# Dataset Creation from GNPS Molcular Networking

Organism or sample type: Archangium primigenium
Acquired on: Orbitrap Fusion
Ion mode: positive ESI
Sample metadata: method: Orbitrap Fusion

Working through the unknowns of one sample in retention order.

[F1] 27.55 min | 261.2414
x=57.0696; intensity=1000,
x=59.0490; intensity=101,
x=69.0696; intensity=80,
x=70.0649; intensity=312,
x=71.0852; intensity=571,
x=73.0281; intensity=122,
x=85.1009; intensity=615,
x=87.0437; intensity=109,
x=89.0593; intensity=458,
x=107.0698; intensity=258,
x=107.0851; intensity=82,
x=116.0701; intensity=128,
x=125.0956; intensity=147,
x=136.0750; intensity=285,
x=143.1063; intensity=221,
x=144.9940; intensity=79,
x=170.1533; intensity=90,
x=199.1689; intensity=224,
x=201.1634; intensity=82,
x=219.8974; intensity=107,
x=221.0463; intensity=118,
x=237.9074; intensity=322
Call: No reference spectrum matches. No formula scored well. Small ions: 107.0698 C4H11O3+, 89.0593 C4H9O2+, 85.1009 C6H13+, 71.0852 C5H11+, 59.0490 C3H7O+, 57.0696 C4H9+.

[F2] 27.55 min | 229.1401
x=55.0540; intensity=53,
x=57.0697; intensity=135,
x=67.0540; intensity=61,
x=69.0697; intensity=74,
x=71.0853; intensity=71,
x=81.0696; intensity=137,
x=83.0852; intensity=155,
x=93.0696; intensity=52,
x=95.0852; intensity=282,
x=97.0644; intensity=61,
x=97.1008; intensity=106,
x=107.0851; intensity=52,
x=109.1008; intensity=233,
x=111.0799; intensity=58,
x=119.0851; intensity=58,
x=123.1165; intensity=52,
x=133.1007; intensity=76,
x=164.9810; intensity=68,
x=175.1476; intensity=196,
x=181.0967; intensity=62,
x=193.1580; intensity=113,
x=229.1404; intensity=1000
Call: Likely formula C10H22O4 ([M+Na]+, ion C10H22NaO4+). Likely class: Organooxygen compounds. This ion alone may not settle the call. Estimated probability 0.88.
Peak assignments: 55.0540 C4H7+; 57.0697 C4H9+; 67.0540 C5H7+; 69.0697 C5H9+; 71.0853 C5H11+; 81.0696 C6H9+; 83.0852 C6H11+; 93.0696 C7H9+; 95.0852 C7H11+; 97.0644 C6H9O+; 97.1008 C7H13+; 107.0851 C8H11+; 109.1008 C8H13+; 111.0799 C7H11O+; 119.0851 C9H11+; 123.1165 C9H15+; 133.1007 C10H13+ (loss of H9NaO4); 229.1404 C10H22NaO4+ (precursor)

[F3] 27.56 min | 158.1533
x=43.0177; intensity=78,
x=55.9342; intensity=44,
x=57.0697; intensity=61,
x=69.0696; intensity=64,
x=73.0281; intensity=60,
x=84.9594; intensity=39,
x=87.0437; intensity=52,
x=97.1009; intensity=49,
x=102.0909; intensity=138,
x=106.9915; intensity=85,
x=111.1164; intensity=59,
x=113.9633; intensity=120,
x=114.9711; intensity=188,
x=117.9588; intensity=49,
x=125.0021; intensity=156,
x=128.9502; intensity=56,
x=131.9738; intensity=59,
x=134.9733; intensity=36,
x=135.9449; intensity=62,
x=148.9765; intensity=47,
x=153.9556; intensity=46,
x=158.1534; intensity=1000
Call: Likely formula C9H19NO ([M+H]+, ion C9H20NO+).

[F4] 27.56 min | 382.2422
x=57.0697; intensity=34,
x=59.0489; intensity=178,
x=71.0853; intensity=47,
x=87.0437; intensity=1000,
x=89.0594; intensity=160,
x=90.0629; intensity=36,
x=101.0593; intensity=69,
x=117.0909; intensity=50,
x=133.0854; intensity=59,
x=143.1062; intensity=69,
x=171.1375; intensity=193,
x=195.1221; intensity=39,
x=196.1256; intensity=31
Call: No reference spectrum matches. Formula candidates: C17H36NO8+ (87% of fragment height). If right, neutral C17H32O8, [M+NH4]+. If C17H36NO8+: peaks explained: 171.1375 C10H19O2+, 143.1062 C8H15O2+, 133.0854 C6H13O3+, 117.0909 C6H13O2+, 101.0593 C5H9O2+, 89.0594 C4H9O2+, 87.0437 C4H7O2+, 71.0853 C5H11+, 59.0489 C3H7O+.

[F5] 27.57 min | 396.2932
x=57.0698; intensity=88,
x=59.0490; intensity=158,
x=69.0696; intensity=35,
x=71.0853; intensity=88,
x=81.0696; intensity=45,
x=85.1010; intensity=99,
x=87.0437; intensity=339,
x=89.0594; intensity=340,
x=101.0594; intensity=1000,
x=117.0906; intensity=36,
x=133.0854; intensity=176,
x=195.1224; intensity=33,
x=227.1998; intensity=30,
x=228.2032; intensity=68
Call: Likely formula C19H38O7 ([M+NH4]+, ion C19H42NO7+). Estimated probability 0.84.
Peak assignments: 57.0698 C4H9+; 59.0490 C3H7O+; 71.0853 C5H11+; 81.0696 C6H9+; 85.1010 C6H13+; 87.0437 C4H7O2+; 89.0594 C4H9O2+; 101.0594 C5H9O2+; 133.0854 C6H13O3+

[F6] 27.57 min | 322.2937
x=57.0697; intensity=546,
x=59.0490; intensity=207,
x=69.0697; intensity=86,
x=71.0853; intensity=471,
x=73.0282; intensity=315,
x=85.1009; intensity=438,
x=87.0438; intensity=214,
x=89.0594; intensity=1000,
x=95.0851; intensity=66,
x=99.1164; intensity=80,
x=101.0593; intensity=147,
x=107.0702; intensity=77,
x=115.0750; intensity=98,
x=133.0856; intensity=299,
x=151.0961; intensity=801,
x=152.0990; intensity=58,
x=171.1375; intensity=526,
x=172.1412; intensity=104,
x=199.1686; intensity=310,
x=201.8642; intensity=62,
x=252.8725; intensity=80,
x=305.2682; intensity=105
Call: [M+NH4]+ of C17H36O4; a weak lead is 2-[2-(2-undecoxyethoxy)ethoxy]ethanol, CCCCCCCCCCCOCCOCCOCCO or something close to it. Likely class: Organooxygen compounds. Estimated probability 0.50.
Peak assignments: 57.0697 C4H9+; 59.0490 C3H7O+; 69.0697 C5H9+; 71.0853 C5H11+; 73.0282 C3H5O2+; 85.1009 C6H13+; 87.0438 C4H7O2+; 95.0851 C7H11+; 99.1164 C7H15+; 101.0593 C5H9O2+; 107.0702 C4H11O3+; 115.0750 C6H11O2+; 151.0961 C6H15O4+; 171.1375 C10H19O2+; 305.2682 C17H37O4+ (loss of NH3)

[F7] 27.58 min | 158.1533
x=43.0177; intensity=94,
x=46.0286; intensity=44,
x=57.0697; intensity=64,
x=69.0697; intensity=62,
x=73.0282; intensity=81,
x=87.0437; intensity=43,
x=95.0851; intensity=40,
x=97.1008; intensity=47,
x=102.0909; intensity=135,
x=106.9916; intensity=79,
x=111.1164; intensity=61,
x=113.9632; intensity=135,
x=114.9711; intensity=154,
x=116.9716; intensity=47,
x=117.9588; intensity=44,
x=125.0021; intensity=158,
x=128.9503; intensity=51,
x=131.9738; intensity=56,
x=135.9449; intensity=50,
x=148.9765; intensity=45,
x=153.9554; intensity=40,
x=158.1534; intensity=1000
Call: Likely formula C9H19NO ([M+H]+, ion C9H20NO+).

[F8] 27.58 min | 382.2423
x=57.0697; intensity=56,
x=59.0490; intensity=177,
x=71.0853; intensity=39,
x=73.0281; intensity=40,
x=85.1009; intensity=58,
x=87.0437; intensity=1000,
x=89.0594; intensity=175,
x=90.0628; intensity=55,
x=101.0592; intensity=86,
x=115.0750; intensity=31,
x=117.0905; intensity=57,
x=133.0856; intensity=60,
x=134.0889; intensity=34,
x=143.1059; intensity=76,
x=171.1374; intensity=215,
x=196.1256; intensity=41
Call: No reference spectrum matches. Formula candidates: C17H36NO8+ (86% of fragment height). If right, neutral C17H32O8, [M+NH4]+. If C17H36NO8+: main product ions: 171.1374 C10H19O2+, 143.1059 C8H15O2+, 133.0856 C6H13O3+, 117.0905 C6H13O2+, 101.0592 C5H9O2+, 89.0594 C4H9O2+, 87.0437 C4H7O2+, 85.1009 C6H13+, 59.0490 C3H7O+, 57.0697 C4H9+.

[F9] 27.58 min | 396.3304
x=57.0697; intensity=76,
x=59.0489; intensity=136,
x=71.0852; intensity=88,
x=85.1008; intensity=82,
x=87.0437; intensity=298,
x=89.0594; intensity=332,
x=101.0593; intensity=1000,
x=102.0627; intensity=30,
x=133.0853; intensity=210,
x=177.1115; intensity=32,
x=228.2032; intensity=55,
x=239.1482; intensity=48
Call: Likely formula C20H42O6 ([M+NH4]+, ion C20H46NO6+). Estimated probability 0.87.
Peak assignments: 57.0697 C4H9+; 59.0489 C3H7O+; 71.0852 C5H11+; 85.1008 C6H13+; 87.0437 C4H7O2+; 89.0594 C4H9O2+; 101.0593 C5H9O2+; 133.0853 C6H13O3+; 239.1482 C10H23O6+
Ranked candidates for C20H42O6 [M+NH4]+: 21% 2-[2-[2-[2-(2-decoxyethoxy)ethoxy]ethoxy]ethoxy]ethanol, CCCCCCCCCCOCCOCCOCCOCCOCCO; 6% CCCCCCCCC(C)OCCOCCOCCOCCOCCO; 3% CCCCCCC(C)CCOCCOCCOCCOCCOCCO; 70% none of these

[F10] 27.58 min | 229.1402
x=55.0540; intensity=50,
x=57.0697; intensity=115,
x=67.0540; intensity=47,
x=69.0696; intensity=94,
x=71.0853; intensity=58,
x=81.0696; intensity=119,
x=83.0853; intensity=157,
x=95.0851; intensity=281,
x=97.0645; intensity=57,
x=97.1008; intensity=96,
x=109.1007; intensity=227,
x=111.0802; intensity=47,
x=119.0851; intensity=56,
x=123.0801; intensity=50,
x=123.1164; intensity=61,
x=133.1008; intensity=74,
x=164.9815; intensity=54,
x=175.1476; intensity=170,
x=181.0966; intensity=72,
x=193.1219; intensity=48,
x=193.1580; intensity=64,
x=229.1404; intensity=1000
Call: Likely formula C10H22O4 ([M+Na]+, ion C10H22NaO4+). This ion alone may not settle the call. Estimated probability 0.85.
Peak assignments: 55.0540 C4H7+; 57.0697 C4H9+; 67.0540 C5H7+; 69.0696 C5H9+; 71.0853 C5H11+; 81.0696 C6H9+; 83.0853 C6H11+; 95.0851 C7H11+; 97.0645 C6H9O+; 97.1008 C7H13+; 109.1007 C8H13+; 111.0802 C7H11O+; 119.0851 C9H11+; 123.0801 C8H11O+; 123.1164 C9H15+; 133.1008 C10H13+ (loss of H9NaO4); 229.1404 C10H22NaO4+ (precursor)

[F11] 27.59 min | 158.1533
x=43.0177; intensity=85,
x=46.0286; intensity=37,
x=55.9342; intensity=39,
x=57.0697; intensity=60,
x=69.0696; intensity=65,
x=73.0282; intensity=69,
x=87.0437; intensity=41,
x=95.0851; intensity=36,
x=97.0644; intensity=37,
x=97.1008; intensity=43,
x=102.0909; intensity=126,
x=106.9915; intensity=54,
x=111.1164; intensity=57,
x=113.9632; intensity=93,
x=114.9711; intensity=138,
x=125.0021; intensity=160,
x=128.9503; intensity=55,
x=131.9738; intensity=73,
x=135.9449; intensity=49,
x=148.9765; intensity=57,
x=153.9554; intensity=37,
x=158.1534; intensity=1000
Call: Likely formula C9H19NO ([M+H]+, ion C9H20NO+).

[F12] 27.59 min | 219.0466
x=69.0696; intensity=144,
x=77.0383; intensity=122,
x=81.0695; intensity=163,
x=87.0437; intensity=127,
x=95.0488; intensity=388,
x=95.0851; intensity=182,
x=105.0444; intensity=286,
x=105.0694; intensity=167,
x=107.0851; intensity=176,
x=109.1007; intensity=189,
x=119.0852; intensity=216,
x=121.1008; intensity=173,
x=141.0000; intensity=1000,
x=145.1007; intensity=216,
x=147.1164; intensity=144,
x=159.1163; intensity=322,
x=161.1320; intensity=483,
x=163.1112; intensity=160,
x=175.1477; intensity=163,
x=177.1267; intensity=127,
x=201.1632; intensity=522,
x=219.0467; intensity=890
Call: Best structure, with high confidence: Diphenylsulfone, O=S(=O)(c1ccccc1)c1ccccc1 (C12H10O2S, [M+H]+).

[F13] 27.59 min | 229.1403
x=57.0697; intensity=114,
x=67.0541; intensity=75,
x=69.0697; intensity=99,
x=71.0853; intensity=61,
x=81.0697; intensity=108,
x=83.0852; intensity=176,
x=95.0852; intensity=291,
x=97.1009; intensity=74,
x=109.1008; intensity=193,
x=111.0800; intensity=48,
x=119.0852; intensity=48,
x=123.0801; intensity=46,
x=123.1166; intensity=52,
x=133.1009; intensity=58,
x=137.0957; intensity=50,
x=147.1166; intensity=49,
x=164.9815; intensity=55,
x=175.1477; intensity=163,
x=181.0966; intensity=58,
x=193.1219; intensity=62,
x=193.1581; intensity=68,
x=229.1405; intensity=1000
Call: Likely formula C10H22O4 ([M+Na]+, ion C10H22NaO4+). Likely class: Organooxygen compounds. This ion alone may not settle the call. Estimated probability 0.84.
Peak assignments: 57.0697 C4H9+; 67.0541 C5H7+; 69.0697 C5H9+; 71.0853 C5H11+; 81.0697 C6H9+; 83.0852 C6H11+; 95.0852 C7H11+; 97.1009 C7H13+; 109.1008 C8H13+; 111.0800 C7H11O+; 119.0852 C9H11+; 123.0801 C8H11O+; 123.1166 C9H15+; 133.1009 C10H13+ (loss of H9NaO4); 137.0957 C9H13O+ (loss of CH9NaO3); 229.1405 C10H22NaO4+ (precursor)

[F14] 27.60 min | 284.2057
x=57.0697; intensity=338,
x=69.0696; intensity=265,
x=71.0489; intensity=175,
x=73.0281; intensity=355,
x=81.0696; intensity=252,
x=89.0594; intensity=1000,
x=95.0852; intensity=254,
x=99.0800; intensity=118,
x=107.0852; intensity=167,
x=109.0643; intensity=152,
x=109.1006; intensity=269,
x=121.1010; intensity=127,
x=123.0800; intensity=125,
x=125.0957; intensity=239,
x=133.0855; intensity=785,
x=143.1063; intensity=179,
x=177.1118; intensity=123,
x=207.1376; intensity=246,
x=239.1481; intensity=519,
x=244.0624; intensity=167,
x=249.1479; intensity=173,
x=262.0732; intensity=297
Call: Best ion formula, uncertain: C12H30NO6+. This spectrum alone may not be enough to confirm it. Estimated probability 0.78.
Peak assignments: 57.0697 C4H9+; 69.0696 C5H9+; 71.0489 C4H7O+; 73.0281 C3H5O2+; 81.0696 C6H9+; 89.0594 C4H9O2+; 95.0852 C7H11+; 99.0800 C6H11O+; 107.0852 C8H11+; 109.0643 C7H9O+; 109.1006 C8H13+; 121.1010 C9H13+; 123.0800 C8H11O+; 125.0957 C8H13O+; 133.0855 C6H13O3+; 143.1063 C8H15O2+; 239.1481 C10H23O6+ (loss of C2H7N)
Ranked candidates for C12H26O6 [M+NH4]+: 39% 3,6,9,12,15-Pentaoxaheptadecan-1-ol, CCOCCOCCOCCOCCOCCO; 61% none of these

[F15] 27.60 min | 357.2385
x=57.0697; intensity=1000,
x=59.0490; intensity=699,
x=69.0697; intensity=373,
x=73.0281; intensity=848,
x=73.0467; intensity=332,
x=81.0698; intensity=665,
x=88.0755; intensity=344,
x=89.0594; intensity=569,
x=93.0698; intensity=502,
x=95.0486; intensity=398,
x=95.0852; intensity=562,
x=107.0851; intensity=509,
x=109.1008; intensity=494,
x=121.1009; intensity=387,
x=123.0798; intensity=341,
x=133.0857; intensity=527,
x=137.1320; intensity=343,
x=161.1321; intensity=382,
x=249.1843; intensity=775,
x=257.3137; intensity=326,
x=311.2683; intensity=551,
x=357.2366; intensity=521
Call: [M+K]+ of C18H38O4; a weak lead is Triethylene Glycol Monododecyl Ether, CCCCCCCCCCCCOCCOCCOCCO or something close to it. This ion alone may not settle the call. Estimated probability 0.68.
Peak assignments: 57.0697 C4H9+; 59.0490 C3H7O+; 69.0697 C5H9+; 73.0281 C3H5O2+; 81.0698 C6H9+; 93.0698 C7H9+; 95.0486 C6H7O+; 95.0852 C7H11+; 107.0851 C8H11+; 109.1008 C8H13+; 121.1009 C9H13+; 123.0798 C8H11O+; 137.1320 C10H17+; 161.1321 C12H17+; 357.2366 C18H38KO4+ (precursor)

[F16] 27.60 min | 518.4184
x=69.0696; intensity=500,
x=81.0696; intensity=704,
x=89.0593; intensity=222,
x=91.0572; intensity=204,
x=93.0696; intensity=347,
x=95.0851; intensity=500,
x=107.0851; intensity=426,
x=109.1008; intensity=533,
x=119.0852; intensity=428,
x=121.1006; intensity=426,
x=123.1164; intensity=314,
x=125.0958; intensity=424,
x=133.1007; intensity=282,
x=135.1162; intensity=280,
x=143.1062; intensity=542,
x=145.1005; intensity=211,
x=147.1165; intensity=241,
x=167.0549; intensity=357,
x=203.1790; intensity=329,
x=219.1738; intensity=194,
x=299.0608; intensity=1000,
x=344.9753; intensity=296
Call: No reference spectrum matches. No formula scored well. Small ions: 147.1165 C11H15+, 145.1005 C11H13+, 143.1062 C8H15O2+, 135.1162 C10H15+, 133.1007 C10H13+, 125.0958 C8H13O+, 123.1164 C9H15+, 121.1006 C9H13+, 119.0852 C9H11+, 109.1008 C8H13+, 107.0851 C8H11+, 95.0851 C7H11+, 93.0696 C7H9+, 89.0593 C4H9O2+, 81.0696 C6H9+, 69.0696 C5H9+.

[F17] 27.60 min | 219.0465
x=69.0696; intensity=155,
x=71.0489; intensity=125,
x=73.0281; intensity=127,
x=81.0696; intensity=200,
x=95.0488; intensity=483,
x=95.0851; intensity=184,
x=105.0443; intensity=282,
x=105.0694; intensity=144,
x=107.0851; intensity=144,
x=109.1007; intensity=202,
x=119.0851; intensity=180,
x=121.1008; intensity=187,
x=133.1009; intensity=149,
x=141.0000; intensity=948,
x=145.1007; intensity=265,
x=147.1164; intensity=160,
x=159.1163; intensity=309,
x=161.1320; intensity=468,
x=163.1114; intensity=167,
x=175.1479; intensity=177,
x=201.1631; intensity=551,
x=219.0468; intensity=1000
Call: Best structure, with high confidence: Diphenylsulfone, O=S(=O)(c1ccccc1)c1ccccc1 (C12H10O2S, [M+H]+).

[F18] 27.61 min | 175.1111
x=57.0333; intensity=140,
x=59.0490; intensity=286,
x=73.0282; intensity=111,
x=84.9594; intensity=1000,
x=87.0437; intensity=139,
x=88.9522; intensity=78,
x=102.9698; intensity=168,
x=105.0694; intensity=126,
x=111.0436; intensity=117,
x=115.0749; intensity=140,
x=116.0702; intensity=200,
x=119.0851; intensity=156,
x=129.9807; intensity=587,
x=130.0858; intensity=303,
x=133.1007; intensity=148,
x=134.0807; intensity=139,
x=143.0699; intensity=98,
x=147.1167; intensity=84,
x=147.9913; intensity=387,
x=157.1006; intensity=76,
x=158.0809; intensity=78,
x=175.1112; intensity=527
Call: Best ion formula, uncertain: C12H15O+. This spectrum alone may not be enough to confirm it. Much of the strong signal is not assigned to this ion.

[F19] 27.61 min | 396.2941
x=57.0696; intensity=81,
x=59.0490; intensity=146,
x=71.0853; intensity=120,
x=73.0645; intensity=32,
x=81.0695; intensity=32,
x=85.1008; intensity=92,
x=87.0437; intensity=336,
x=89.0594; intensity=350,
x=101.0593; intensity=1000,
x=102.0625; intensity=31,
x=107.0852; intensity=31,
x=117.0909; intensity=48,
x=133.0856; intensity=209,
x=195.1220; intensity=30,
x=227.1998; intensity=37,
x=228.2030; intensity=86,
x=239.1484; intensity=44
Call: Likely formula C19H38O7 ([M+NH4]+, ion C19H42NO7+). Estimated probability 0.83.
Peak assignments: 57.0696 C4H9+; 59.0490 C3H7O+; 71.0853 C5H11+; 85.1008 C6H13+; 87.0437 C4H7O2+; 89.0594 C4H9O2+; 101.0593 C5H9O2+; 117.0909 C6H13O2+; 133.0856 C6H13O3+; 239.1484 C10H23O6+

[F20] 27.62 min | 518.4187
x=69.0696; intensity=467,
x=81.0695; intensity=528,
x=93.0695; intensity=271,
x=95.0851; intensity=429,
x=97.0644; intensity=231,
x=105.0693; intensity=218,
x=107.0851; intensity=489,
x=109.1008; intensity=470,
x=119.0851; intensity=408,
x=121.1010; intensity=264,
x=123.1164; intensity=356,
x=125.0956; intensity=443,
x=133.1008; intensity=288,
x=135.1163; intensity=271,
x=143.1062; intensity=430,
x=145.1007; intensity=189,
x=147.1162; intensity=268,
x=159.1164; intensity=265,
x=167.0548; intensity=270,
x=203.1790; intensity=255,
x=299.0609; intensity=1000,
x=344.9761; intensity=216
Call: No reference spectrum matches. No formula scored well. Small ions: 159.1164 C12H15+, 147.1162 C11H15+, 145.1007 C11H13+, 143.1062 C8H15O2+, 135.1163 C10H15+, 133.1008 C10H13+, 125.0956 C8H13O+, 123.1164 C9H15+, 121.1010 C9H13+, 119.0851 C9H11+, 109.1008 C8H13+, 107.0851 C8H11+, 105.0693 C8H9+, 97.0644 C6H9O+, 95.0851 C7H11+, 93.0695 C7H9+, 81.0695 C6H9+, 69.0696 C5H9+.

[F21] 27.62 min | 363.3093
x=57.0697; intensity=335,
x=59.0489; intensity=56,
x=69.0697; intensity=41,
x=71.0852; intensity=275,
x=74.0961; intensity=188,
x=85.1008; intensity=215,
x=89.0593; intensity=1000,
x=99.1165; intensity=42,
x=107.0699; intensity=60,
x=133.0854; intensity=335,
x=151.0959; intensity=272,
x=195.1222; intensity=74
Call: [M+H]+ of C20H42O5; a weak lead is 2-[2-[2-[2-(5-methylundecoxy)ethoxy]ethoxy]ethoxy]ethanol, CCCCCCC(C)CCCCOCCOCCOCCOCCO or something close to it. Estimated probability 0.52.
Peak assignments: 57.0697 C4H9+; 59.0489 C3H7O+; 69.0697 C5H9+; 71.0852 C5H11+; 85.1008 C6H13+; 99.1165 C7H15+; 107.0699 C4H11O3+; 151.0959 C6H15O4+; 195.1222 C8H19O5+
Ranked candidates for C20H42O5 [M+H]+: 30% 3,6,9,12-Tetraoxatetracosan-1-ol, CCCCCCCCCCCCOCCOCCOCCOCCO; 7% 2-[2-[2-[2-(3-methylundecoxy)ethoxy]ethoxy]ethoxy]ethanol, CCCCCCCCC(C)CCOCCOCCOCCOCCO; 6% 2-[2-[2-[2-(5-methylundecoxy)ethoxy]ethoxy]ethoxy]ethanol, CCCCCCC(C)CCCCOCCOCCOCCOCCO; 3% 2-[2-[2-[2-(4-methylundecoxy)ethoxy]ethoxy]ethoxy]ethanol, CCCCCCCC(C)CCCOCCOCCOCCOCCO; 54% none of these

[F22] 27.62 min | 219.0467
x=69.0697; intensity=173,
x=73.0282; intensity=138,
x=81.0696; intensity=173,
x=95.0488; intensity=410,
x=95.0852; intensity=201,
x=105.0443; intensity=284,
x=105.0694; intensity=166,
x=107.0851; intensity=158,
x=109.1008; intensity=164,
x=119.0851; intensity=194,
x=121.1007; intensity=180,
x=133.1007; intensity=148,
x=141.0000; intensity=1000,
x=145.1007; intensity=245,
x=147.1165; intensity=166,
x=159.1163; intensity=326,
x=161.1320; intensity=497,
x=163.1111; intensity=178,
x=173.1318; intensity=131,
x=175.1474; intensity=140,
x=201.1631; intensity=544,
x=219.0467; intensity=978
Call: Best structure, with high confidence: Diphenylsulfone, O=S(=O)(c1ccccc1)c1ccccc1 (C12H10O2S, [M+H]+).
